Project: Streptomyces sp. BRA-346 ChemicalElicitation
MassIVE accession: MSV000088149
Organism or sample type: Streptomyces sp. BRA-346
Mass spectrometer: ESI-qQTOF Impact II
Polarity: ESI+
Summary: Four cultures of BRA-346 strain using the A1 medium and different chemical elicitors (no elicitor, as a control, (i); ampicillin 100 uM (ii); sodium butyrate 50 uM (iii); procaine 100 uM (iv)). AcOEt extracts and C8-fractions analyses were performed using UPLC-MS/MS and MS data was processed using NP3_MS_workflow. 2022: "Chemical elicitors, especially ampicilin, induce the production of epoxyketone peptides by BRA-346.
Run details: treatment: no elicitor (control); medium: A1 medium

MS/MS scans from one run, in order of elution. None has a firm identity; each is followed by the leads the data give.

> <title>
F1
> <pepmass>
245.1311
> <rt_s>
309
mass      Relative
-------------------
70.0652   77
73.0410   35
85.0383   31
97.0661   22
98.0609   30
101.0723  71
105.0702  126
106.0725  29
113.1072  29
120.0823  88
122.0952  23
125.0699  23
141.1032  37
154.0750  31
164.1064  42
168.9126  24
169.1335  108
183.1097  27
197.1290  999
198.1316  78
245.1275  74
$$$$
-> Ion C14H17N2O2+, likely [M+H]+ of C14H16N2O2; structure open.

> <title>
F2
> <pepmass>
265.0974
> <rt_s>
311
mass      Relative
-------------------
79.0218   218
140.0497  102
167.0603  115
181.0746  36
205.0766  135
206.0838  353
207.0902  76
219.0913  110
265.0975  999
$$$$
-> Ion C16H13N2O2+, likely [M+H]+ of C16H12N2O2; structure open.
Possible structures for C16H12N2O2 [M+H]+ (probability): 0.37 Perlolyrine, OCc1ccc(-c2nccc3c2[nH]c2ccccc23)o1; 0.19 [2-(9H-pyrido[3,4-b]indol-1-yl)furan-3-yl]methanol, OCc1ccoc1-c1nccc2c1[nH]c1ccccc12; 0.07 OCc1ccc(-c2nccc3[nH]c4ccccc4c23)o1; 0.05 O=C(O)CCc1cc2nccc3c4ccccc4n1c23 (in silico); 0.32 not listed
Peak assignments: m/z 140.0497 C10H6N+; m/z 167.0603 C11H7N2+; m/z 205.0766 C14H9N2+; m/z 206.0838 C14H10N2+•; m/z 265.0975 precursor

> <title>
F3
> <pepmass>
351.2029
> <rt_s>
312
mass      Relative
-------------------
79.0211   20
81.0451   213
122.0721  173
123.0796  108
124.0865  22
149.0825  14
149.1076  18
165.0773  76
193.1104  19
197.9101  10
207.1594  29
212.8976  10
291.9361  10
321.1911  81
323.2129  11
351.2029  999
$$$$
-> Low-mass fragments fit 149.1076 C9H13N2+, 81.0451 C4H5N2+. Candidate ion formulas, none certain: C17H27N4O4+, score 0.27.
